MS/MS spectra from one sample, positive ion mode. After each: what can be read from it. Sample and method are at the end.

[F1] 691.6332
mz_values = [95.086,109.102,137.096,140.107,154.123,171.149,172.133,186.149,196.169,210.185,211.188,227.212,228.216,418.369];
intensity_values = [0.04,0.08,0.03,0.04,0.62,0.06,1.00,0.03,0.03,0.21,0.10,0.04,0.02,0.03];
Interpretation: By mass alone: 154.123 C9H16NO+, 109.102 C8H13+. Observed at 12.8 min.

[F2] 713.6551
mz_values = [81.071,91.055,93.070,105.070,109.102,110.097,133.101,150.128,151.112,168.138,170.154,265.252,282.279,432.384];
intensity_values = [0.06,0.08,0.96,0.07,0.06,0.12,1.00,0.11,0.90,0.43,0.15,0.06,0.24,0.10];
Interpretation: Candidate ion formulas, none certain: C46H85N2O3+ 0.67. Top candidate: [M+H]+ of C46H84N2O3. If C46H85N2O3+: peaks explained: 432.384 C28H50NO2+, 282.279 C18H36NO+, 265.252 C18H33O+, 170.154 C10H20NO+, 168.138 C10H18NO+, 151.112 C10H15O+, 150.128 C10H16N+, 133.101 C10H13+, 110.097 C7H12N+, 109.102 C8H13+, 105.070 C8H9+, 93.070 C7H9+, 91.055 C7H7+, 81.071 C6H9+. Observed at 12.8 min.

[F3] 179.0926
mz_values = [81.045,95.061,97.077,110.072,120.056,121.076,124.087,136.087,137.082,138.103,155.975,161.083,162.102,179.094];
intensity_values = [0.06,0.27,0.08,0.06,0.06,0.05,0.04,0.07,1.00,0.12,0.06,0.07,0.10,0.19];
ann = ["C4H5N2+","C5H7N2+","C5H9N2+","C5H8N3+","C6H6N3+","C7H9N2+","C6H10N3+","C7H10N3+","C6H9N4+","","","C8H9N4+","","precursor"]
Interpretation: C8H11N4O+; most likely C8H10N4O as [M+H]+. No structure assigned. Observed at 12.8 min.

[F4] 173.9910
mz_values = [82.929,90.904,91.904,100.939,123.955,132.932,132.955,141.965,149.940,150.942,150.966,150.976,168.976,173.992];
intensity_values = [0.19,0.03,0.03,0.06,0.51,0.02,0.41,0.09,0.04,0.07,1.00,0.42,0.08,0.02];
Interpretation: Reads as inorganic or metal-containing ion. Observed at 13.1 min.

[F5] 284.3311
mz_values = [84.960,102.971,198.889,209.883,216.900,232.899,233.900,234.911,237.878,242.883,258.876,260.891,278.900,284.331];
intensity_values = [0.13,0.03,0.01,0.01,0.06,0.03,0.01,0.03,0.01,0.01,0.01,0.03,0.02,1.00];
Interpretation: Tentative composition C19H42N+. This spectrum alone may not be enough to confirm it. Observed at 13.1 min.

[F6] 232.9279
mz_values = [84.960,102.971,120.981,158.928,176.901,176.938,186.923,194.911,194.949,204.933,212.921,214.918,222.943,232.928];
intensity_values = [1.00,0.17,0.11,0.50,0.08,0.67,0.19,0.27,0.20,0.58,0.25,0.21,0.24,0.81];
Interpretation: Reads as inorganic or metal-containing ion. Observed at 13.2 min.

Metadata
Source given for the study: environmental samples
MS platform: Q Exactive
Preparation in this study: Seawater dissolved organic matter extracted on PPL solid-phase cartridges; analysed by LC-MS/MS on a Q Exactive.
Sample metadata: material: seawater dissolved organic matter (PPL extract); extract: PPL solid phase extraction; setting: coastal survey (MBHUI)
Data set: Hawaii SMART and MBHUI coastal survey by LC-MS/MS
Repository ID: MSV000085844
